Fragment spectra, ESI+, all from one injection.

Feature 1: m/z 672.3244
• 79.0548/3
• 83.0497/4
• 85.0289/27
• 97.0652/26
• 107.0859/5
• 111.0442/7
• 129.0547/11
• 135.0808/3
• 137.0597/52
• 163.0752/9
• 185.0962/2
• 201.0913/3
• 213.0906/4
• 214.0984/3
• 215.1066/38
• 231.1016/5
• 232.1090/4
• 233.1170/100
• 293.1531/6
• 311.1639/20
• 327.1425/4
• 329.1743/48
Small ions: 129.0547 C6H9O3+, 111.0442 C6H7O2+, 97.0652 C6H9O+, 85.0289 C4H5O2+. No confident formula. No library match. tR 4.2 min.

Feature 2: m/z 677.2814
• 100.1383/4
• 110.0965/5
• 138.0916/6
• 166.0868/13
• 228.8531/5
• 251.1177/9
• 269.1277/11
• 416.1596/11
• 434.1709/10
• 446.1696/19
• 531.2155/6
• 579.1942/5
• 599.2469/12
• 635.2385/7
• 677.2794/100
Tentative composition C35H41N4O10+. (p = 0.57). tR 4.2 min.
Annotated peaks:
  677.2794 C35H41N4O10+ precursor
  599.2469 C30H37N3O10+•
  531.2155 C33H29N3O4+•
  446.1696 C22H26N2O8+•
  434.1709 C24H24N3O5+
  416.1596 C24H22N3O4+
  251.1177 C16H15N2O+
  166.0868 C9H12NO2+
  138.0916 C8H12NO+
  110.0965 C7H12N+

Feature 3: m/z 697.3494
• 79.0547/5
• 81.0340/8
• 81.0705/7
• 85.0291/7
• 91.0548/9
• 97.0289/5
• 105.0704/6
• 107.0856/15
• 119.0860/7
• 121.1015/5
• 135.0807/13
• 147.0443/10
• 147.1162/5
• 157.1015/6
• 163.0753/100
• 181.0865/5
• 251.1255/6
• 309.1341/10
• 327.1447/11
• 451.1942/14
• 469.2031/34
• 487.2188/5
Small ions: 157.1015 C12H13+, 135.0807 C9H11O+, 119.0860 C9H11+, 107.0856 C8H11+, 105.0704 C8H9+, 97.0289 C5H5O2+, 81.0340 C5H5O+, 79.0547 C6H7+. No confident formula. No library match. tR 4.3 min.

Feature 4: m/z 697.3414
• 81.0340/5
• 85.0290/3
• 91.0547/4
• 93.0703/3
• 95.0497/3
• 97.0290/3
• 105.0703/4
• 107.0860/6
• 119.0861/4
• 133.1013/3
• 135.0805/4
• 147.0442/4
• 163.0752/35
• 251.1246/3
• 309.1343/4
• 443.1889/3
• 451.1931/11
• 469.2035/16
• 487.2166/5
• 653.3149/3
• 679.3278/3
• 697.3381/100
Tentative composition C33H54NaO14+. This ion alone may not settle the call. (p = 0.66). tR 4.3 min.
Annotated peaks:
  697.3381 C33H54NaO14+ precursor
  653.3149 C31H50NaO13+
  469.2035 C21H34NaO10+
  451.1931 C21H32NaO9+
  443.1889 C19H32NaO10+
  309.1343 C16H21O6+
  251.1246 C12H20NaO4+
  163.0752 C10H11O2+
  147.0442 C9H7O2+
  135.0805 C9H11O+
  133.1013 C10H13+
  119.0861 C9H11+
  107.0860 C8H11+
  105.0703 C8H9+
  97.0290 C5H5O2+
  95.0497 C6H7O+
  93.0703 C7H9+
  91.0547 C7H7+
  85.0290 C4H5O2+
  81.0340 C5H5O+

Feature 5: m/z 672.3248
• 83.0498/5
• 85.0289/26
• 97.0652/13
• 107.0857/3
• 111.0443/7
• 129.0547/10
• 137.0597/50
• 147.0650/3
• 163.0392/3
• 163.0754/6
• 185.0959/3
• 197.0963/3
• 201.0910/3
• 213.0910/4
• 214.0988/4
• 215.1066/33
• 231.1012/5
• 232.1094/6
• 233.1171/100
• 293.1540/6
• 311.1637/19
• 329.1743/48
Tentative composition C32H50NO14+. This ion alone may not settle the call. (p = 0.65). tR 4.3 min.
Annotated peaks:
  329.1743 C20H25O4+
  311.1637 C20H23O3+
  293.1540 C20H21O2+
  233.1171 C14H17O3+
  231.1012 C14H15O3+
  215.1066 C14H15O2+
  213.0910 C14H13O2+
  163.0754 C10H11O2+
  137.0597 C8H9O2+
  129.0547 C6H9O3+
  111.0443 C6H7O2+
  97.0652 C6H9O+
  85.0289 C4H5O2+
  83.0498 C5H7O+

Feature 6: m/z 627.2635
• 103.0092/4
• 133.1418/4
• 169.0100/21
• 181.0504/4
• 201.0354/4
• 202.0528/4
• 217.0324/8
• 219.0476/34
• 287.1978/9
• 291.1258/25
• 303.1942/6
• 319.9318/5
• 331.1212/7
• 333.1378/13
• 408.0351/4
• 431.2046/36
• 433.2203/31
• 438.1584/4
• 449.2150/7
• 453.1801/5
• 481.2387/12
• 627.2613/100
Tentative composition C28H44NaO14+. A better scan would help confirm this. (p = 0.61). tR 4.3 min.
Annotated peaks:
  627.2613 C28H44NaO14+ precursor
  449.2150 C22H34NaO8+
  433.2203 C22H34NaO7+
  431.2046 C22H32NaO7+
  303.1942 C17H28NaO3+
  287.1978 C17H28NaO2+
  219.0476 C6H12NaO7+
  217.0324 C6H10NaO7+
  181.0504 C9H9O4+
  169.0100 C5H6NaO5+

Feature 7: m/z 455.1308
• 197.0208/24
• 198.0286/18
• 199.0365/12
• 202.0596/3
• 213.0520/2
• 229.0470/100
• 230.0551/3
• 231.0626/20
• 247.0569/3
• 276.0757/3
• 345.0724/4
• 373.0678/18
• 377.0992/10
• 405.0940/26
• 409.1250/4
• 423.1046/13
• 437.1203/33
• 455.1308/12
Tentative composition C22H24NaO9+. (p = 0.66). tR 4.3 min.
Annotated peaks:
  455.1308 C22H24NaO9+ precursor
  437.1203 C22H22NaO8+
  423.1046 C21H20NaO8+
  377.0992 C20H18NaO6+
  231.0626 C11H12NaO4+
  229.0470 C11H10NaO4+
  199.0365 C10H8NaO3+
  198.0286 C10H7NaO3+•
  197.0208 C10H6NaO3+

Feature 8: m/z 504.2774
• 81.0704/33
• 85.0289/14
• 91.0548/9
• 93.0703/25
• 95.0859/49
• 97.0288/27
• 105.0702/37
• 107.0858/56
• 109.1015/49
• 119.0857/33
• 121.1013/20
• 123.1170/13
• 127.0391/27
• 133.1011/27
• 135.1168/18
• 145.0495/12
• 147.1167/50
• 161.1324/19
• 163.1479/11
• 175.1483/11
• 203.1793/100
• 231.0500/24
Ranked ion formulas (unconfirmed): C28H42NO5S+ 0.59; C22H43NNaO10+ 0.10. Assuming C28H42NO5S+: peaks explained: 203.1793 C15H23+, 175.1483 C13H19+, 163.1479 C12H19+, 161.1324 C12H17+, 147.1167 C11H15+, 145.0495 C6H9O4+, 135.1168 C10H15+, 133.1011 C10H13+, 127.0391 C6H7O3+, 123.1170 C9H15+, 121.1013 C9H13+, 119.0857 C9H11+, 109.1015 C8H13+, 107.0858 C8H11+, 105.0702 C8H9+, 97.0288 C5H5O2+, 95.0859 C7H11+, 93.0703 C7H9+, 91.0548 C7H7+, 85.0289 C4H5O2+, 81.0704 C6H9+. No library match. tR 4.4 min.

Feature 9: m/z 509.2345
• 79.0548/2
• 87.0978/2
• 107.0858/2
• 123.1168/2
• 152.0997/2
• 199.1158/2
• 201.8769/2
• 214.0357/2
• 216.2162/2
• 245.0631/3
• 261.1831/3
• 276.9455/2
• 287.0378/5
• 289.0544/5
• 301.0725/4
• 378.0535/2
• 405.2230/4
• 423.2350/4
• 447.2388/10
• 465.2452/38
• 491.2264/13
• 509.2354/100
Tentative composition C24H38NaO10+. (p = 0.73). tR 4.4 min.
Annotated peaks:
  509.2354 C24H38NaO10+ precursor
  491.2264 C24H36NaO9+
  465.2452 C23H38NaO8+
  423.2350 C21H36NaO7+
  287.0378 C9H12NaO9+
  261.1831 C15H26NaO2+
  245.0631 C8H14NaO7+
  123.1168 C9H15+
  107.0858 C8H11+
  79.0548 C6H7+

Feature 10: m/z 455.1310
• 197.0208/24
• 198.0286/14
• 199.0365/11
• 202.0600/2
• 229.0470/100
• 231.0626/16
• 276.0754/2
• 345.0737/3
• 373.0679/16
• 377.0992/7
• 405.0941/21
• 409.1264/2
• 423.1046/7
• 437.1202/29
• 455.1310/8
Tentative composition C22H24NaO9+. (p = 0.66). tR 4.4 min.
Annotated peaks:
  455.1310 C22H24NaO9+ precursor
  437.1202 C22H22NaO8+
  423.1046 C21H20NaO8+
  377.0992 C20H18NaO6+
  231.0626 C11H12NaO4+
  229.0470 C11H10NaO4+
  199.0365 C10H8NaO3+
  198.0286 C10H7NaO3+•
  197.0208 C10H6NaO3+

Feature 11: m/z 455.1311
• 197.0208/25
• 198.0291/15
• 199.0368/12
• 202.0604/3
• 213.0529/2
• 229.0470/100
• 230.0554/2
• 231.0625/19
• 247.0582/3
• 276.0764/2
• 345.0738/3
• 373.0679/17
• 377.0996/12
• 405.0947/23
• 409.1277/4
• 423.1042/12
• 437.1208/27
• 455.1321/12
Tentative composition C22H24NaO9+. (p = 0.66). tR 4.5 min.
Annotated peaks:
  455.1321 C22H24NaO9+ precursor
  437.1208 C22H22NaO8+
  423.1042 C21H20NaO8+
  377.0996 C20H18NaO6+
  231.0625 C11H12NaO4+
  229.0470 C11H10NaO4+
  199.0368 C10H8NaO3+
  198.0291 C10H7NaO3+•
  197.0208 C10H6NaO3+

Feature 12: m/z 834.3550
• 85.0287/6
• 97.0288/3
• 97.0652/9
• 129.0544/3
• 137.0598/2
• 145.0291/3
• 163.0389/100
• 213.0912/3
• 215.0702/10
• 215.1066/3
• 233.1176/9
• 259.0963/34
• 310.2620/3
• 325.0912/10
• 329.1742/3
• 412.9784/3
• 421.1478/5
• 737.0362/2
Tentative composition C41H56NO17+. (p = 0.66). tR 4.5 min.
Annotated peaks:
  325.0912 C15H17O8+
  259.0963 C15H15O4+
  233.1176 C14H17O3+
  215.0702 C13H11O3+
  163.0389 C9H7O3+
  97.0652 C6H9O+
  85.0287 C4H5O2+

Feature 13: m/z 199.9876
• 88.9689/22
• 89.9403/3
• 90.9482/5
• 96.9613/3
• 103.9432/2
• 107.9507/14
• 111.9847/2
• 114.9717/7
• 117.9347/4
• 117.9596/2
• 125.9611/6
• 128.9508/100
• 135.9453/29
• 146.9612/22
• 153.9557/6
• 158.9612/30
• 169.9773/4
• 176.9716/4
Reads as inorganic or metal-containing ion. (p = 0.80). tR 4.5 min.

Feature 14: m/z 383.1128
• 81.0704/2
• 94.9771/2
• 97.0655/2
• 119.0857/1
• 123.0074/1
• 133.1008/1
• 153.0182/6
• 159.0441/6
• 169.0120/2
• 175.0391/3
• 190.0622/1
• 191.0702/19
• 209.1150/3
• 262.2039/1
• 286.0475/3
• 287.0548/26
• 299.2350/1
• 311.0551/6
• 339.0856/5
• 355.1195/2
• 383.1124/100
Tentative composition C21H19O7+. (p = 0.75). tR 4.6 min.
Annotated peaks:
  383.1124 C21H19O7+ precursor
  339.0856 C19H15O6+
  311.0551 C17H11O6+
  287.0548 C15H11O6+
  286.0475 C15H10O6+•
  191.0702 C11H11O3+
  175.0391 C10H7O3+
  159.0441 C10H7O2+
  153.0182 C7H5O4+
  133.1008 C10H13+
  119.0857 C9H11+
  97.0655 C6H9O+
  81.0704 C6H9+

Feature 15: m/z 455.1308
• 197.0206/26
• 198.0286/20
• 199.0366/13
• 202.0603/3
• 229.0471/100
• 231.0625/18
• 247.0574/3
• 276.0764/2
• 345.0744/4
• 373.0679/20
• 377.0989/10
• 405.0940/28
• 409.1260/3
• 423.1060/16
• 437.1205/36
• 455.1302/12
Tentative composition C22H24NaO9+. (p = 0.66). tR 4.6 min.
Annotated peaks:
  455.1302 C22H24NaO9+ precursor
  437.1205 C22H22NaO8+
  423.1060 C21H20NaO8+
  377.0989 C20H18NaO6+
  231.0625 C11H12NaO4+
  229.0471 C11H10NaO4+
  199.0366 C10H8NaO3+
  198.0286 C10H7NaO3+•
  197.0206 C10H6NaO3+

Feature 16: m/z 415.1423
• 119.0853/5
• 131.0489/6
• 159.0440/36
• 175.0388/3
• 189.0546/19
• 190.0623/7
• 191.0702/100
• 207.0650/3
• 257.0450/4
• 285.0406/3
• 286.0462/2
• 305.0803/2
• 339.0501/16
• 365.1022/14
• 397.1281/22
Small ions: 131.0489 C9H7O+, 119.0853 C9H11+. Ranked ion formulas (unconfirmed): C21H24N2O5P+ 0.12. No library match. tR 4.6 min.

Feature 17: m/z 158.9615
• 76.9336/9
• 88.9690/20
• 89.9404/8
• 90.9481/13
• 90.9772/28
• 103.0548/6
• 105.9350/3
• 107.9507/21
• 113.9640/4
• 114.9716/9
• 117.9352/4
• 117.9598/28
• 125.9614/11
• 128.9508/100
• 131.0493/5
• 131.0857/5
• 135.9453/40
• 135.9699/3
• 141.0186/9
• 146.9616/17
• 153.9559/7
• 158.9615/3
Reads as inorganic or metal-containing ion. (p = 0.80). tR 4.6 min.

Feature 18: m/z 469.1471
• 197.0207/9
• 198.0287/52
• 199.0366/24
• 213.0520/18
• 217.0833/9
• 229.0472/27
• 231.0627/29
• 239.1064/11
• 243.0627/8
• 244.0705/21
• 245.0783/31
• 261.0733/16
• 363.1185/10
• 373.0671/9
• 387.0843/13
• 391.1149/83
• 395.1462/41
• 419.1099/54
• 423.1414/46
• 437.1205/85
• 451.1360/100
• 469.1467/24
Losses from the precursor: CH4O to 437.1205, CH2O2 to 423.1414. Ranked ion formulas (unconfirmed): C18H30O12P+ 0.69; C23H26NaO9+ 0.22. If right, neutral C18H29O12P, [M+H]+. Assuming C18H30O12P+: assigned ions: 451.1360 C18H28O11P+, 437.1205 C17H26O11P+, 423.1414 C17H28O10P+, 419.1099 C17H24O10P+, 395.1462 C16H28O9P+, 391.1149 C16H24O9P+, 387.0843 C16H20O9P+, 261.0733 C7H18O8P+, 245.0783 C7H18O7P+, 243.0627 C7H16O7P+, 239.1064 C16H15O2+, 231.0627 C6H16O7P+, 229.0472 C6H14O7P+, 217.0833 C6H18O6P+, 213.0520 C6H14O6P+, 199.0366 C5H12O6P+, 197.0207 C5H10O6P+. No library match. tR 4.7 min.

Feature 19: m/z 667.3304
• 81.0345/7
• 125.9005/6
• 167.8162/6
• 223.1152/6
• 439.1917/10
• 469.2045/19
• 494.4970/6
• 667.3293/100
Tentative composition C32H52NaO13+. A better scan would help confirm this. tR 4.7 min.

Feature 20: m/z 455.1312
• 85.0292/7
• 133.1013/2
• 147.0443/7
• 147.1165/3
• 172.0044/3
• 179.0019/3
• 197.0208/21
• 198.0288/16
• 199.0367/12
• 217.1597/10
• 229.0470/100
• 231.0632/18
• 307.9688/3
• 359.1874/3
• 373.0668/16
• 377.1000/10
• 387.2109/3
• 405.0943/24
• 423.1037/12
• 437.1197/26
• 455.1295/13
Tentative composition C22H24NaO9+. (p = 0.66). tR 4.7 min.
Annotated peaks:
  455.1295 C22H24NaO9+ precursor
  377.1000 C20H18NaO6+
  231.0632 C11H12NaO4+
  229.0470 C11H10NaO4+
  217.1597 C15H21O+
  199.0367 C10H8NaO3+
  198.0288 C10H7NaO3+•
  197.0208 C10H6NaO3+
  147.0443 C9H7O2+
  85.0292 C4H5O2+

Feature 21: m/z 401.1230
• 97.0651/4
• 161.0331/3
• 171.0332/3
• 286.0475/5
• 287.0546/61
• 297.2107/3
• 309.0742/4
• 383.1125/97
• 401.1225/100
Ion C21H21O8+, likely [M+H]+ of C21H20O8; structure open. (p = 0.90). tR 4.8 min.
Annotated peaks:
  401.1225 C21H21O8+ precursor
  383.1125 C21H19O7+
  287.0546 C15H11O6+
  97.0651 C6H9O+

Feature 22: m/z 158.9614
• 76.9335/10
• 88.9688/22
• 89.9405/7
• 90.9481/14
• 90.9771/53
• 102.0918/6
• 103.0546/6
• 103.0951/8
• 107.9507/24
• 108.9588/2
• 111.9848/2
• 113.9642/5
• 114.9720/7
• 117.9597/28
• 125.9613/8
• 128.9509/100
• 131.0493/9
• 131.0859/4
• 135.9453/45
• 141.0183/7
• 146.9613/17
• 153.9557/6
Reads as inorganic or metal-containing ion. (p = 0.80). tR 4.8 min.

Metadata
Source: Stachytarpheta cayennensis
MS platform: Q Exactive
Sample metadata: latitude and longitude as deposited: 21.63 N, 158.04 W; method: C18 reverse phase, positive mode, Q Exactive; extract: methanol-water (4:1); material: plant
Data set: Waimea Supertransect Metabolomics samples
